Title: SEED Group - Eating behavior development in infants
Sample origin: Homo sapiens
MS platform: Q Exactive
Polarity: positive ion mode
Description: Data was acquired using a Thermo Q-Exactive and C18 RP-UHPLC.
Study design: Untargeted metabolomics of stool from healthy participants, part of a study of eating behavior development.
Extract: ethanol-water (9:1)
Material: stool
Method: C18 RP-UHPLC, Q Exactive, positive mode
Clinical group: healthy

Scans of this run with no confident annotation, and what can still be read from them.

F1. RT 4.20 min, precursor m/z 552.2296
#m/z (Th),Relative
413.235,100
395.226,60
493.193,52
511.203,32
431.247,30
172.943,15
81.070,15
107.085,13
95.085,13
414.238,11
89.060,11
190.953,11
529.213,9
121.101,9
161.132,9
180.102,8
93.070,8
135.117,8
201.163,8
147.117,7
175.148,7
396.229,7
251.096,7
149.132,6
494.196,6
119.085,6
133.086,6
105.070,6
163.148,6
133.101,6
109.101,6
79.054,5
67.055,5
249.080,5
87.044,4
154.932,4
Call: Fragments with one fitting formula: 163.148 C12H19+, 161.132 C12H17+, 149.132 C11H17+, 147.117 C11H15+, 135.117 C10H15+, 121.101 C9H13+, 119.085 C9H11+, 109.101 C8H13+, 107.085 C8H11+, 105.070 C8H9+, 95.085 C7H11+, 93.070 C7H9+, 89.060 C4H9O2+, 81.070 C6H9+.

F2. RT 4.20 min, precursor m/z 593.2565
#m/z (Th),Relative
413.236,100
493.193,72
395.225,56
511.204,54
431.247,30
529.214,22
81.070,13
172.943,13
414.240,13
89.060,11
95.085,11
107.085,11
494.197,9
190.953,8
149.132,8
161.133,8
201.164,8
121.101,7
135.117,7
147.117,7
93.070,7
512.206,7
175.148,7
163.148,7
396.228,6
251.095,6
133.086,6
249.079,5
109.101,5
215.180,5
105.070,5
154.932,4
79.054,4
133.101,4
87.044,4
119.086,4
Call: Fragments with one fitting formula: 163.148 C12H19+, 161.133 C12H17+, 149.132 C11H17+, 147.117 C11H15+, 135.117 C10H15+, 121.101 C9H13+, 109.101 C8H13+, 107.085 C8H11+, 95.085 C7H11+, 93.070 C7H9+, 89.060 C4H9O2+, 81.070 C6H9+.

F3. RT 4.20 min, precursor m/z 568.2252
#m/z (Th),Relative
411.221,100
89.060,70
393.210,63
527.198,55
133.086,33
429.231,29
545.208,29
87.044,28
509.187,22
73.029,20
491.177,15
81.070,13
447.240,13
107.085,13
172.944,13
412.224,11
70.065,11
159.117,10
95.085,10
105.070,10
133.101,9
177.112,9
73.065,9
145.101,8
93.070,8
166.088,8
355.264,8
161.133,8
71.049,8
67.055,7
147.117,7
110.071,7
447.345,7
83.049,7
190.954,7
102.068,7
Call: Fragments with one fitting formula: 161.133 C12H17+, 159.117 C12H15+, 147.117 C11H15+, 145.101 C11H13+, 110.071 C5H8N3+, 107.085 C8H11+, 105.070 C8H9+, 95.085 C7H11+, 93.070 C7H9+, 89.060 C4H9O2+, 87.044 C4H7O2+, 83.049 C5H7O+, 81.070 C6H9+, 73.065 C4H9O+, 73.029 C3H5O2+, 71.049 C4H7O+, 70.065 C4H8N+, 67.055 C5H7+.

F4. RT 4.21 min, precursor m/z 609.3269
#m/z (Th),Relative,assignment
180.102,100,C10H14NO2+
303.169,36,C17H23N2O3+
124.076,10,C7H10NO+
411.194,7,
182.081,6,C9H12NO3+
164.071,6,C9H10NO2+
89.060,6,
484.244,6,C26H34N3O6+
181.105,5,
287.138,4,
317.149,3,
133.086,3,
527.199,3,
304.173,3,
393.210,3,
429.207,2,
545.210,2,
509.167,2,
166.086,2,
Call: Ion C33H45N4O7+, likely [M+H]+ of C33H44N4O7; structure open. Likely class: Tetrapyrroles and derivatives. Estimated probability 0.85.
Candidates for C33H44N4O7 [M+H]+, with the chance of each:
CCC1=C(C)C(Cc2[nH]c(Cc3[nH]c(CC4NC(=O)C(C)=C4CCO)c(C)c3CCC(=O)O)c(CCC(=O)O)c2C)NC1=O 0.30
CC=C1C(=O)NC(Cc2[nH]c(Cc3[nH]c(=CC4NC(=O)C(C)C4CC)c(=CO)c3CCC(=O)O)c(CCC(=O)O)c2C)C1C 0.04
CCC1C(=O)NC(Cc2[nH]c(Cc3[nH]c(C=C4NC(=O)C(C)C4CC)c(C)c3CCC(=O)O)c(CCC(=O)O)c2C)C1=CO 0.04
none of these 0.62

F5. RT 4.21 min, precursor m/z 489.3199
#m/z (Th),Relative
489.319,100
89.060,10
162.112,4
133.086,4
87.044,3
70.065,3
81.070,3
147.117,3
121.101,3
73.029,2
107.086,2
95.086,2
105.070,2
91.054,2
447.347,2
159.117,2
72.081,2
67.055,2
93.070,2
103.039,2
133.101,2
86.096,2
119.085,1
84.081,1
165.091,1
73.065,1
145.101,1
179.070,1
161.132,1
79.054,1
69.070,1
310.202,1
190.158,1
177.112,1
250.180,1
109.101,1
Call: Fragments with one fitting formula: 162.112 C7H16NO3+, 161.132 C12H17+, 159.117 C12H15+, 147.117 C11H15+, 145.101 C11H13+, 121.101 C9H13+, 119.085 C9H11+, 109.101 C8H13+, 107.086 C8H11+, 105.070 C8H9+, 103.039 C4H7O3+, 95.086 C7H11+, 93.070 C7H9+, 91.054 C7H7+, 89.060 C4H9O2+, 87.044 C4H7O2+, 86.096 C5H12N+, 84.081 C5H10N+, 81.070 C6H9+, 79.054 C6H7+, 73.065 C4H9O+, 73.029 C3H5O2+, 72.081 C4H10N+, 70.065 C4H8N+, 69.070 C5H9+, 67.055 C5H7+.

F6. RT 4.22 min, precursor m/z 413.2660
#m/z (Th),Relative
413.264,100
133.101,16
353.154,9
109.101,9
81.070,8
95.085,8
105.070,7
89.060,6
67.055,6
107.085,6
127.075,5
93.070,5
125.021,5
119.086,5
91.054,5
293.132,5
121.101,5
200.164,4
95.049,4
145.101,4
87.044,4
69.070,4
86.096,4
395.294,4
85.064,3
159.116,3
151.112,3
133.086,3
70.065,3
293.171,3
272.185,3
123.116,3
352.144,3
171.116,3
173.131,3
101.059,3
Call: Fragments with one fitting formula: 171.116 C13H15+, 151.112 C10H15O+, 145.101 C11H13+, 127.075 C7H11O2+, 123.116 C9H15+, 121.101 C9H13+, 119.086 C9H11+, 109.101 C8H13+, 107.085 C8H11+, 105.070 C8H9+, 95.085 C7H11+, 93.070 C7H9+, 91.054 C7H7+, 89.060 C4H9O2+, 87.044 C4H7O2+, 86.096 C5H12N+, 85.064 C5H9O+, 81.070 C6H9+, 70.065 C4H8N+, 69.070 C5H9+, 67.055 C5H7+.

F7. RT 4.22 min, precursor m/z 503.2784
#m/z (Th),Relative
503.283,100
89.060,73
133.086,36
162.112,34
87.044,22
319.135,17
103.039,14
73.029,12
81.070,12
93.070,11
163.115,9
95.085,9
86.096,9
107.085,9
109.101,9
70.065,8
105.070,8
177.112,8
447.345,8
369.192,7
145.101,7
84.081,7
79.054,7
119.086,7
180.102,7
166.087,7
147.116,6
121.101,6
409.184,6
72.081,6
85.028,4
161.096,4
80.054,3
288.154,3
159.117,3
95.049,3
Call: Fragments with one fitting formula: 162.112 C7H16NO3+, 147.116 C11H15+, 145.101 C11H13+, 121.101 C9H13+, 119.086 C9H11+, 109.101 C8H13+, 107.085 C8H11+, 105.070 C8H9+, 103.039 C4H7O3+, 95.085 C7H11+, 93.070 C7H9+, 89.060 C4H9O2+, 87.044 C4H7O2+, 86.096 C5H12N+, 85.028 C4H5O2+, 84.081 C5H10N+, 81.070 C6H9+, 79.054 C6H7+, 73.029 C3H5O2+, 72.081 C4H10N+, 70.065 C4H8N+. Formula candidates: C24H43N2O7S+ (91% of fragment height).

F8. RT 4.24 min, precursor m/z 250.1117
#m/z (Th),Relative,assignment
182.049,100,C6H8N5S+ loss of C5H8
250.112,50,C11H16N5S+ precursor
194.049,15,C7H8N5S+ loss of C4H8
69.070,15,C5H9+
134.046,4,
165.023,3,
183.052,2,
Call: [M+H]+ of C11H15N5S; best candidate, uncertain: N-(3-methylbut-2-enyl)-2-methylsulfanyl-7H-purin-6-amine, CSc1nc(NCC=C(C)C)c2[nH]cnc2n1. Estimated probability 0.62.
Candidates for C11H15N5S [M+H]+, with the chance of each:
N-(3-methylbut-2-enyl)-2-methylsulfanyl-7H-purin-6-amine, CSc1nc(NCC=C(C)C)c2[nH]cnc2n1 0.62
none of these 0.38

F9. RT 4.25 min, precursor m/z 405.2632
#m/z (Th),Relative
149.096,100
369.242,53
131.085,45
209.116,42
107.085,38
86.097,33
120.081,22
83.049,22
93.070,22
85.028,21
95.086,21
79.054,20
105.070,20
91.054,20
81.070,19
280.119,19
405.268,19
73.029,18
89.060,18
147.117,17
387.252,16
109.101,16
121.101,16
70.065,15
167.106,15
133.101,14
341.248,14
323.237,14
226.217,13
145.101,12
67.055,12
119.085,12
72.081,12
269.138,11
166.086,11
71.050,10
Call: Neutral losses: 2 H2O to 369.242, CH2O2 + H2O to 341.248. Fragments with one fitting formula: 166.086 C9H12NO2+, 149.096 C10H13O+, 147.117 C11H15+, 145.101 C11H13+, 131.085 C10H11+, 121.101 C9H13+, 120.081 C8H10N+, 119.085 C9H11+, 109.101 C8H13+, 107.085 C8H11+, 105.070 C8H9+, 95.086 C7H11+, 93.070 C7H9+, 91.054 C7H7+, 89.060 C4H9O2+, 86.097 C5H12N+, 85.028 C4H5O2+, 83.049 C5H7O+, 81.070 C6H9+, 79.054 C6H7+, 73.029 C3H5O2+, 72.081 C4H10N+, 71.050 C4H7O+, 70.065 C4H8N+, 67.055 C5H7+.

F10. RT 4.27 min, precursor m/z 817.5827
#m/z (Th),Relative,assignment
355.263,100,C24H35O2+
81.034,61,C5H5O+
79.054,41,C6H7+
83.049,33,C5H7O+
373.274,30,C24H37O3+
95.049,26,C6H7O+
91.054,26,C7H7+
131.085,25,C10H11+
105.070,23,C8H9+
81.070,23,C6H9+
93.070,23,C7H9+
95.085,17,C7H11+
107.049,15,C7H7O+
107.085,15,C8H11+
97.065,14,C6H9O+
117.070,14,C9H9+
119.085,14,C9H11+
123.080,13,C8H11O+
67.055,13,C5H7+
133.101,13,
55.055,13,C4H7+
356.267,12,
129.070,11,C10H9+
157.101,10,C12H13+
145.101,10,C11H13+
149.096,10,C10H13O+
109.065,10,C7H9O+
121.101,9,C9H13+
159.117,8,C12H15+
125.059,8,C7H9O2+
337.252,8,C24H33O+
133.065,8,C9H9O+
143.086,8,C11H11+
101.060,8,C5H9O2+
71.049,7,C4H7O+
99.044,7,C5H7O2+
Call: Ion formula probably C48H81O10+. Estimated probability 0.79.

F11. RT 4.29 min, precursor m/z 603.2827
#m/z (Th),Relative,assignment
180.102,100,C10H14NO2+
166.086,92,C9H12NO2+
89.060,70,
301.154,45,C17H21N2O3+
289.154,43,C16H21N2O3+
355.263,36,
133.086,32,
148.076,32,C9H10NO+
373.273,19,
287.139,19,C16H19N2O3+
199.132,19,C11H19O3+
87.044,19,C4H7O2+
299.138,19,C17H19N2O3+
73.029,18,C3H5O2+
271.143,16,C16H19N2O2+
480.211,16,C26H30N3O6+
356.267,16,
285.122,15,
462.204,12,
229.133,11,C14H17N2O+
301.118,11,C16H17N2O4+
122.060,11,C7H8NO+
303.134,10,C16H19N2O4+
374.277,10,
255.113,10,C15H15N2O2+
161.132,9,C12H17+
177.112,9,
159.117,8,C12H15+
243.112,8,C14H15N2O2+
109.101,8,C8H13+
147.117,8,C11H15+
81.070,8,C6H9+
300.141,7,
95.086,7,C7H11+
105.070,6,C8H9+
67.055,6,C5H7+
Call: Ion C33H39N4O7+, likely [M+H]+ of C33H38N4O7; structure open. This scan alone may not settle the call. Estimated probability 0.87.

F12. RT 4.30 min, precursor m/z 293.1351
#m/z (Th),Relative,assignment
233.115,100,C12H18NaO3+ loss of C2H4O2
293.136,95,C14H22NaO5+ precursor
95.085,65,C7H11+
167.090,29,
151.112,27,C10H15O+
166.086,22,
81.070,20,C6H9+
107.085,13,C8H11+
93.070,12,C7H9+
274.215,12,
252.138,11,
211.133,11,C12H19O3+ loss of C2H3NaO2
67.054,11,C5H7+
243.133,11,
100.075,11,
95.049,11,C6H7O+
155.107,11,C9H15O2+
241.128,10,
261.143,10,
133.101,10,
79.054,9,C6H7+
262.150,9,
56.965,8,
109.101,8,C8H13+
232.121,7,
96.089,7,
94.041,7,
223.116,7,
250.133,5,
84.081,5,
253.144,5,
85.065,5,C5H9O+
121.101,5,C9H13+
105.070,5,C8H9+
60.045,5,
91.054,5,C7H7+
Call: Ion formula probably C14H22NaO5+. Estimated probability 0.78.
Candidates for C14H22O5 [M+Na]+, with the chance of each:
CC(=O)OCC1C2(C)CCC(O2)C1(C)COC(C)=O 0.07
CC(=O)OC1OC2(C)CCC3C(C)CCCC13OO2 0.07
CC(=O)OC1CC2C(C)(C)C2(O)C(OC(C)=O)C1C 0.03
none of these 0.83

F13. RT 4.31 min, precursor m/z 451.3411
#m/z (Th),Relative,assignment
255.210,100,
253.195,97,
397.310,83,C27H41O2+ loss of 3 H2O
379.300,73,C27H39O+ loss of H8O4
109.101,72,C8H13+
271.205,66,
107.085,62,C8H11+
433.331,55,C27H45O4+ loss of H2O
81.070,48,C6H9+
89.060,48,
159.117,43,C12H15+
95.085,41,C7H11+
67.054,41,C5H7+
311.236,39,
125.096,39,C8H13O+
293.226,39,
415.319,37,C27H43O3+ loss of 2 H2O
145.101,36,C11H13+
281.226,34,
213.164,33,C16H21+
215.127,31,C11H19O4+
147.117,30,C11H15+
214.181,28,
121.101,27,C9H13+
93.070,27,C7H9+
115.075,25,C6H11O2+
79.054,24,C6H7+
283.241,24,
119.086,24,C9H11+
157.102,23,C12H13+
69.070,23,C5H9+
171.117,22,C13H15+
161.132,22,C12H17+
135.117,22,C10H15+
71.049,21,C4H7O+
231.174,21,C16H23O+
Call: Ion C27H47O5+, likely [M+H]+ of C27H46O5; structure open. Estimated probability 0.74.

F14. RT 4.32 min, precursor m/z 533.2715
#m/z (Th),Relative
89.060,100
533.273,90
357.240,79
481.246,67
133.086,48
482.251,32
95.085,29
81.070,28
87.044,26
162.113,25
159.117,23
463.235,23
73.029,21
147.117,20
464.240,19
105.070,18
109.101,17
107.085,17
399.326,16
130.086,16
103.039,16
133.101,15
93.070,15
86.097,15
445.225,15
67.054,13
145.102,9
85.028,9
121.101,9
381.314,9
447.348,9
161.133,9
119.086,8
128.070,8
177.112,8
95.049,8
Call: Neutral losses: C6H8O6 to 357.240. Fragments with one fitting formula: 162.113 C7H16NO3+, 161.133 C12H17+, 159.117 C12H15+, 147.117 C11H15+, 145.102 C11H13+, 130.086 C6H12NO2+, 128.070 C6H10NO2+, 121.101 C9H13+, 119.086 C9H11+, 109.101 C8H13+, 107.085 C8H11+, 105.070 C8H9+, 103.039 C4H7O3+, 95.085 C7H11+, 95.049 C6H7O+, 93.070 C7H9+, 89.060 C4H9O2+, 87.044 C4H7O2+, 86.097 C5H12N+, 85.028 C4H5O2+, 81.070 C6H9+, 73.029 C3H5O2+, 67.054 C5H7+.

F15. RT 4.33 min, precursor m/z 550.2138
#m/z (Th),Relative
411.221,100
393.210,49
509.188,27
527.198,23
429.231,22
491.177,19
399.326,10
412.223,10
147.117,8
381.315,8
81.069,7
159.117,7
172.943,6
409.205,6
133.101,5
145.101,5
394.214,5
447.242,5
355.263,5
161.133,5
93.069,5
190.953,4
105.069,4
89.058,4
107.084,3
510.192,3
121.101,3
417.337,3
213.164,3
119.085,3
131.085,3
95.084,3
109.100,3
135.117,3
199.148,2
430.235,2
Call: Fragments with one fitting formula: 159.117 C12H15+, 147.117 C11H15+, 145.101 C11H13+.

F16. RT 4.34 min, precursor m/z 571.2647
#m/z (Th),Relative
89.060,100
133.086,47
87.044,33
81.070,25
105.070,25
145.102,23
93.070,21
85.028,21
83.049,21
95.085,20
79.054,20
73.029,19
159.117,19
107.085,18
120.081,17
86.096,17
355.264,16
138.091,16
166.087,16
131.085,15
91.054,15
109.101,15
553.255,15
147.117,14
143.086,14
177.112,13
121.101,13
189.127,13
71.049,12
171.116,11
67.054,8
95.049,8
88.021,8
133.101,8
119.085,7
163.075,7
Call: Neutral losses: H2O to 553.255. Formula candidates: C30H39N2O9+ (100% of fragment height). If right, neutral C30H38N2O9, [M+H]+. If C30H39N2O9+: main product ions: 553.255 C30H37N2O8+, 355.264 C24H35O2+, 189.127 C13H17O+, 177.112 C8H17O4+, 171.116 C13H15+, 166.087 C9H12NO2+, 163.075 C10H11O2+, 159.117 C12H15+, 147.117 C11H15+, 145.102 C11H13+, 143.086 C11H11+, 138.091 C8H12NO+, 131.085 C10H11+, 121.101 C9H13+, 120.081 C8H10N+, 119.085 C9H11+, 109.101 C8H13+, 107.085 C8H11+, 105.070 C8H9+, 95.085 C7H11+, 95.049 C6H7O+, 93.070 C7H9+, 91.054 C7H7+, 89.060 C4H9O2+, 87.044 C4H7O2+, 86.096 C5H12N+, 85.028 C4H5O2+, 83.049 C5H7O+, 81.070 C6H9+, 79.054 C6H7+, 73.029 C3H5O2+, 71.049 C4H7O+, 67.054 C5H7+.
